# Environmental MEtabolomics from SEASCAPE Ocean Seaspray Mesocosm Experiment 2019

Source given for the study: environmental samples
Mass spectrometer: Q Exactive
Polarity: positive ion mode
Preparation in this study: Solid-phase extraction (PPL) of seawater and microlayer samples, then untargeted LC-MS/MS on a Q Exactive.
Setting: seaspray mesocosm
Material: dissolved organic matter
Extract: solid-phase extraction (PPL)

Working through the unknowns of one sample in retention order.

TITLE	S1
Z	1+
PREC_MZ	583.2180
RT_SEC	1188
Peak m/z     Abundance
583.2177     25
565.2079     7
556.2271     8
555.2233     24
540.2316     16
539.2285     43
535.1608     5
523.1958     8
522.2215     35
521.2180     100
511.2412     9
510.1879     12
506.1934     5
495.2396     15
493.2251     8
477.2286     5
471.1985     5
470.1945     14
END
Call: Ion C32H31N4O7+, likely [M+H]+ of C32H30N4O7; structure open.
Peak assignments: 470.1945: C29H28NO5+; 477.2286: C30H29N4O2+; 510.1879: C29H26N4O5+•; 521.2180: C31H29N4O4+; 523.1958: C30H27N4O5+; 535.1608: C30H23N4O6+; 539.2285: C31H31N4O5+; 555.2233: C31H31N4O6+; 565.2079: C32H29N4O6+; 583.2177: C32H31N4O7+ (precursor)

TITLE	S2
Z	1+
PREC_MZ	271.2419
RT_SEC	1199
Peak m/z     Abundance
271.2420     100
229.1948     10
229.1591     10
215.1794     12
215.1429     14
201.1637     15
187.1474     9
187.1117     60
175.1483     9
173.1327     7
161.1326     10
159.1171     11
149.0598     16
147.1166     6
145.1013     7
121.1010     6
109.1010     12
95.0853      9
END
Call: Composition C20H31+; not identified further.
Peak assignments: 95.0853: C7H11+; 109.1010: C8H13+; 121.1010: C9H13+; 145.1013: C11H13+; 147.1166: C11H15+; 159.1171: C12H15+; 161.1326: C12H17+; 173.1327: C13H17+; 175.1483: C13H19+; 187.1474: C14H19+; 201.1637: C15H21+; 215.1794: C16H23+; 229.1948: C17H25+; 271.2420: C20H31+ (precursor)

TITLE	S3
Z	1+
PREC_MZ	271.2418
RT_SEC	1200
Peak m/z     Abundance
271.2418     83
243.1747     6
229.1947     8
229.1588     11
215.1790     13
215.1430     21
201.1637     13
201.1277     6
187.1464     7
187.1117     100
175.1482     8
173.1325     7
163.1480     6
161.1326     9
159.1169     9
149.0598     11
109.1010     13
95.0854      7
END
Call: Composition C20H31+; not identified further.

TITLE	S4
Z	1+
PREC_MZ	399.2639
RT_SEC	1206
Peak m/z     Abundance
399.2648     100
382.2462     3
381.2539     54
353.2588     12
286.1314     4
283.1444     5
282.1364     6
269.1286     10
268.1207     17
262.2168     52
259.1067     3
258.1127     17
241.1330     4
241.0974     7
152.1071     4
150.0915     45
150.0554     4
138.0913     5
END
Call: Ion C24H35N2O3+, likely [M+H]+ of C24H34N2O3; structure open.
Peak assignments: 138.0913: C8H12NO+; 150.0554: C8H8NO2+; 150.0915: C9H12NO+; 152.1071: C9H14NO+; 241.0974: C14H13N2O2+; 241.1330: C15H17N2O+; 258.1127: C15H16NO3+; 259.1067: C14H15N2O3+; 262.2168: C17H28NO+; 268.1207: C16H16N2O2+•; 269.1286: C16H17N2O2+; 282.1364: C17H18N2O2+•; 283.1444: C17H19N2O2+; 353.2588: C23H33N2O+; 381.2539: C24H33N2O2+; 399.2648: C24H35N2O3+ (precursor)

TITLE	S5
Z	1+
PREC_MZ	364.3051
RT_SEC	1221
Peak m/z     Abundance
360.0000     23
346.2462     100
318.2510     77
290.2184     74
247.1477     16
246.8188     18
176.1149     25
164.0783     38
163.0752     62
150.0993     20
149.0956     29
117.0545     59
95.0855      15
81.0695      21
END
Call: Ion formula probably C19H42NO5+. This scan alone may not settle the call.

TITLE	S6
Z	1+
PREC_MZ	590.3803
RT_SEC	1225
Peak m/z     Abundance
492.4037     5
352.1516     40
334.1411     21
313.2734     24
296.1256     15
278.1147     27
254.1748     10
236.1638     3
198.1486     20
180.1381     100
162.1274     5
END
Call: Formula candidates: C30H57NO8P+ (98% of fragment height).

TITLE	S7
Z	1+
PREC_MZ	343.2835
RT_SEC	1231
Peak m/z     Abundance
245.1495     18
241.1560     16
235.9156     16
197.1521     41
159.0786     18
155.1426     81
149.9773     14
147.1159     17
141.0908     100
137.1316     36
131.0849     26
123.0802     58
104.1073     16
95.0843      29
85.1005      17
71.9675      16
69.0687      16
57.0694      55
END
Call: Ion C20H39O4+, likely [M+H]+ of C20H38O4; structure open.
Peak assignments: 57.0694: C4H9+; 69.0687: C5H9+; 85.1005: C6H13+; 95.0843: C7H11+; 123.0802: C8H11O+; 131.0849: C10H11+; 137.1316: C10H17+; 141.0908: C8H13O2+; 147.1159: C11H15+; 155.1426: C10H19O+

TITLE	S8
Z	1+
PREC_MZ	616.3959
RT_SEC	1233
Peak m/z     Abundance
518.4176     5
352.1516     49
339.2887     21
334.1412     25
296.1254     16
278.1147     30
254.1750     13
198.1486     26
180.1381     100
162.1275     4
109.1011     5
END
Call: Formula candidates: C32H59NO8P+ (96% of fragment height).

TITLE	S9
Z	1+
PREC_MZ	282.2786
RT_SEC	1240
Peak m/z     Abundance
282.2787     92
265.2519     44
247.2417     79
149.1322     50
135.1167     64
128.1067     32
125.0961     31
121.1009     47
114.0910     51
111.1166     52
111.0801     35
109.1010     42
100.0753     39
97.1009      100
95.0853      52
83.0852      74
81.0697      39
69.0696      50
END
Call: A weak lead: FA 18:1 amide, C18H35NO, [M+H]+.
Peak assignments: 69.0696: C5H9+; 81.0697: C6H9+; 83.0852: C6H11+; 95.0853: C7H11+; 97.1009: C7H13+; 100.0753: C5H10NO+; 109.1010: C8H13+; 111.0801: C7H11O+; 111.1166: C8H15+; 114.0910: C6H12NO+; 121.1009: C9H13+; 125.0961: C8H13O+; 128.1067: C7H14NO+; 135.1167: C10H15+; 149.1322: C11H17+; 247.2417: C18H31+; 265.2519: C18H33O+; 282.2787: C18H36NO+ (precursor)

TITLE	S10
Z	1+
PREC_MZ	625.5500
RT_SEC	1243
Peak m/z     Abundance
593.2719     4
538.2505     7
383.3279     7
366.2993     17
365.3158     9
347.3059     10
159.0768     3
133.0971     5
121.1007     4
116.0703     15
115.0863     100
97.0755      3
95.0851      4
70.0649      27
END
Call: Ion C37H73N2O5+, likely [M+H]+ of C37H72N2O5; structure open. Class: Carboxylic acids and derivatives.
Possible structures for C37H72N2O5 [M+H]+ (probability): Ornithine-containing lipid, CC(C)CCCCCCCCCCCC(=O)OC(CCCCCCCCCCCC(C)C)CC(=O)NC(CCCN)C(=O)O: 0.13; none of these: 0.87
Peak assignments: 70.0649: C4H8N+; 95.0851: C7H11+; 115.0863: C5H11N2O+; 116.0703: C5H10NO2+; 133.0971: C5H13N2O2+; 365.3158: C22H41N2O2+; 366.2993: C22H40NO3+

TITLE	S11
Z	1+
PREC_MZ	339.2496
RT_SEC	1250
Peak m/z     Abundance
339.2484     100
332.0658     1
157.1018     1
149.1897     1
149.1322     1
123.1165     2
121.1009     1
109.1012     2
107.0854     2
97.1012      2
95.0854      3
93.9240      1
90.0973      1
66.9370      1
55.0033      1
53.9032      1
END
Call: Tentatively 9,10-Dihydroxystearic acid, CCCCCCCCC(O)C(O)CCCCCCCC(=O)O or a related isomer (C18H36O4, [M+Na]+). This scan alone may not settle the call.
Possible structures for C18H36O4 [M+Na]+ (probability): 9,10-Dihydroxystearic acid, CCCCCCCCC(O)C(O)CCCCCCCC(=O)O: 0.57; 9,18-dihydroxyoctadecanoic acid, O=C(O)CCCCCCCC(O)CCCCCCCCCO: 0.03; 10,18-dihydroxyoctadecanoic acid, O=C(O)CCCCCCCCC(O)CCCCCCCCO: 0.03; none of these: 0.37
Peak assignments: 95.0854: C7H11+; 97.1012: C7H13+; 107.0854: C8H11+; 109.1012: C8H13+; 121.1009: C9H13+; 123.1165: C9H15+; 149.1322: C11H17+; 339.2484: C18H36NaO4+ (precursor)

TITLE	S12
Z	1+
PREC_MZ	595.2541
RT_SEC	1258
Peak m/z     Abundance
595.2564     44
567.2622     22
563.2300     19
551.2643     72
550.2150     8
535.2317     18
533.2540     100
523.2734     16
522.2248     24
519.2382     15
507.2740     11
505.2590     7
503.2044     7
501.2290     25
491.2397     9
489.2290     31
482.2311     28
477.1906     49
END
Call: Ion formula probably C34H35N4O6+. Another ion of the same compound would help confirm this.
Peak assignments: 477.1906: C29H25N4O3+; 482.2311: C31H32NO4+; 489.2290: C33H31NO3+•; 505.2590: C32H33N4O2+; 507.2740: C32H35N4O2+; 519.2382: C32H31N4O3+; 533.2540: C33H33N4O3+; 535.2317: C32H31N4O4+; 551.2643: C33H35N4O4+; 595.2564: C34H35N4O6+ (precursor)

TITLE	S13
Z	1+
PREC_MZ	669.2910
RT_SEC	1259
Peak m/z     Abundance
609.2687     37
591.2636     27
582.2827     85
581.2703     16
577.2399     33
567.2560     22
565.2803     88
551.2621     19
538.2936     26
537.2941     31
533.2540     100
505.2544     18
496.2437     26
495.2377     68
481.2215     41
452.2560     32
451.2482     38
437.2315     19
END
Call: Ion formula probably C37H41N4O8+.
Peak assignments: 533.2540: C33H33N4O3+; 538.2936: C35H40NO4+; 565.2803: C34H37N4O4+; 567.2560: C30H37N3O8+•; 577.2399: C31H35N3O8+•; 582.2827: C36H40NO6+; 609.2687: C35H37N4O6+

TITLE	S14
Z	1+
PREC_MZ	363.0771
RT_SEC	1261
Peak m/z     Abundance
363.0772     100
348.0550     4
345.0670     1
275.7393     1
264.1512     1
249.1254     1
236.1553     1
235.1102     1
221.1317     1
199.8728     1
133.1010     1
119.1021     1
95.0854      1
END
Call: Neutral losses: H2O to 345.0670. Small ions: 133.1010 C10H13+, 95.0854 C7H11+.

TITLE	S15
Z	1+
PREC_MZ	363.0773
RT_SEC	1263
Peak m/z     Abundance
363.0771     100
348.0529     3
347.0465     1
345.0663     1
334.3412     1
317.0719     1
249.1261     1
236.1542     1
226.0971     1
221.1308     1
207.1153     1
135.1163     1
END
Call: Neutral losses: H2O to 345.0663, CH2O2 to 317.0719. Small ions: 135.1163 C10H15+.

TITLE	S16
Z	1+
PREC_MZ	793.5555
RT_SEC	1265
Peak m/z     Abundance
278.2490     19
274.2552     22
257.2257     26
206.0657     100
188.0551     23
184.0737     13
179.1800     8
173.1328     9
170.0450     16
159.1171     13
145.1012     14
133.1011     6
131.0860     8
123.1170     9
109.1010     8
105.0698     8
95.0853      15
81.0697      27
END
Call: Small ions: 145.1012 C11H13+, 133.1011 C10H13+, 109.1010 C8H13+, 105.0698 C8H9+, 95.0853 C7H11+, 81.0697 C6H9+.

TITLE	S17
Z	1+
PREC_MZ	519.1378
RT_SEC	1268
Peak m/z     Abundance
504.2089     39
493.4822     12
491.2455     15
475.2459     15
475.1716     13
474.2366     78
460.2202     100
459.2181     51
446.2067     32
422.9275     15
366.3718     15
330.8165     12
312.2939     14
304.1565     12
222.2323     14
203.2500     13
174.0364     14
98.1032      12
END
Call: Likely siloxane background ion. This scan alone may not settle the call.

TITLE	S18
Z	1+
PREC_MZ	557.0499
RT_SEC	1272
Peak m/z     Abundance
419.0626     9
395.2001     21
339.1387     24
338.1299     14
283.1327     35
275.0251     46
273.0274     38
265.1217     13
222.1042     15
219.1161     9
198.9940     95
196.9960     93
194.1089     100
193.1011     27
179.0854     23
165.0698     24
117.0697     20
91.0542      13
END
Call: Small ions: 165.0698 C13H9+, 117.0697 C9H9+, 91.0542 C7H7+.

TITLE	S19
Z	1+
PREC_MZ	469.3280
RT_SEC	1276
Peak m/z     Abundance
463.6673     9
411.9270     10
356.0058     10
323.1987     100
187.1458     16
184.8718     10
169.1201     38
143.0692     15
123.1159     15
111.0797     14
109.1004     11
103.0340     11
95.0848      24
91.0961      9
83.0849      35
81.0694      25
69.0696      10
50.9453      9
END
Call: Small ions: 109.1004 C8H13+, 95.0848 C7H11+, 83.0849 C6H11+, 81.0694 C6H9+, 69.0696 C5H9+.

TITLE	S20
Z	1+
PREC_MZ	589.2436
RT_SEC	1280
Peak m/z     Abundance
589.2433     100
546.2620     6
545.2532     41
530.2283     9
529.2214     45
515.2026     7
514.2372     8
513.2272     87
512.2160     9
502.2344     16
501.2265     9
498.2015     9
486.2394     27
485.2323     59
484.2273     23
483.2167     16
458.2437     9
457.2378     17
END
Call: Neutral losses: CO2 to 545.2532, C2H4O2 to 529.2214. Formula candidates: C35H33N4O5+ (87% of fragment height).

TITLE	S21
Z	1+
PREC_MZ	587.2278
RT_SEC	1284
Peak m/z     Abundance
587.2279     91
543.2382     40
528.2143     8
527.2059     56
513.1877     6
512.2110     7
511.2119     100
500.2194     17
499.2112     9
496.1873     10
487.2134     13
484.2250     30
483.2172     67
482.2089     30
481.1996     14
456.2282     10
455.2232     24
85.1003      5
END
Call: Ion formula probably C35H31N4O5+. This scan alone may not settle the call.
Possible structures for C35H30N4O5 [M+H]+ (probability): C=CC1=C(C)c2cc3[nH]c(c(C=CC(=O)O)c3C)c3c4nc(cc5[nH]c(cc1n2)c(C)c5C=C)C(C)=C4C(=O)C3C(=O)OC: 0.27; none of these: 0.73
Peak assignments: 85.1003: C6H13+; 483.2172: C32H27N4O+; 484.2250: C34H30NO2+; 487.2134: C33H29NO3+•; 496.1873: C32H24N4O2+•; 499.2112: C32H27N4O2+; 511.2119: C33H27N4O2+; 527.2059: C33H27N4O3+; 543.2382: C34H31N4O3+; 587.2279: C35H31N4O5+ (precursor)

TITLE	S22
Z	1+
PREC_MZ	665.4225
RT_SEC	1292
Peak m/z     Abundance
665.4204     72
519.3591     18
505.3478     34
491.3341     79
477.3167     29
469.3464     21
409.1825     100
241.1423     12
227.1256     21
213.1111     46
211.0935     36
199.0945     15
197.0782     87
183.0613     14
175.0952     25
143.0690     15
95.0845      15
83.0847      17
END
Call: Ion formula probably C35H62NaO10+.
Peak assignments: 83.0847: C6H11+; 95.0845: C7H11+; 143.0690: C7H11O3+; 175.0952: C8H15O4+; 197.0782: C8H14NaO4+; 199.0945: C8H16NaO4+; 211.0935: C9H16NaO4+; 213.1111: C11H17O4+; 227.1256: C10H20NaO4+; 241.1423: C13H21O4+; 409.1825: C19H30NaO8+; 477.3167: C26H46NaO6+; 505.3478: C28H50NaO6+; 665.4204: C35H62NaO10+ (precursor)

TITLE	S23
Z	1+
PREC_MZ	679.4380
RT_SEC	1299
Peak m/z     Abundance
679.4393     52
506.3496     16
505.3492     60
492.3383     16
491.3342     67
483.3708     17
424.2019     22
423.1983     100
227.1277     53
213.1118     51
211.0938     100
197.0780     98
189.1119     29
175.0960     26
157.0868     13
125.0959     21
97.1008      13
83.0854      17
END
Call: Ion formula probably C36H64NaO10+.
Peak assignments: 83.0854: C6H11+; 97.1008: C7H13+; 125.0959: C8H13O+; 175.0960: C8H15O4+; 189.1119: C9H17O4+; 197.0780: C8H14NaO4+; 211.0938: C9H16NaO4+; 213.1118: C11H17O4+; 227.1277: C12H19O4+; 423.1983: C20H32NaO8+; 505.3492: C28H50NaO6+; 679.4393: C36H64NaO10+ (precursor)

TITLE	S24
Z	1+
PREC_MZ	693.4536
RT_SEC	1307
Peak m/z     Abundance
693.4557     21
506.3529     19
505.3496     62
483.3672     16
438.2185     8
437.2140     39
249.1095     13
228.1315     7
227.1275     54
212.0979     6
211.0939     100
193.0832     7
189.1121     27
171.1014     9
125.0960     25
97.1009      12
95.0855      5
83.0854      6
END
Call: Ion formula probably C37H66NaO10+.
Peak assignments: 83.0854: C6H11+; 95.0855: C7H11+; 97.1009: C7H13+; 125.0960: C8H13O+; 171.1014: C9H15O3+; 189.1121: C9H17O4+; 193.0832: C9H14NaO3+; 211.0939: C9H16NaO4+; 227.1275: C12H19O4+; 249.1095: C12H18NaO4+; 437.2140: C21H34NaO8+; 483.3672: C28H51O6+; 693.4557: C37H66NaO10+ (precursor)

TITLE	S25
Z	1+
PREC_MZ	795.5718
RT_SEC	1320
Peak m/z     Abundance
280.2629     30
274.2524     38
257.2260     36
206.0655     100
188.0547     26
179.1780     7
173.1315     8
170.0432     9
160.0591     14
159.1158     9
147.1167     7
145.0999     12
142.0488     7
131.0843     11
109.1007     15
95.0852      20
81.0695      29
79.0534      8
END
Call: Small ions: 173.1315 C13H17+, 147.1167 C11H15+, 109.1007 C8H13+, 95.0852 C7H11+, 81.0695 C6H9+.
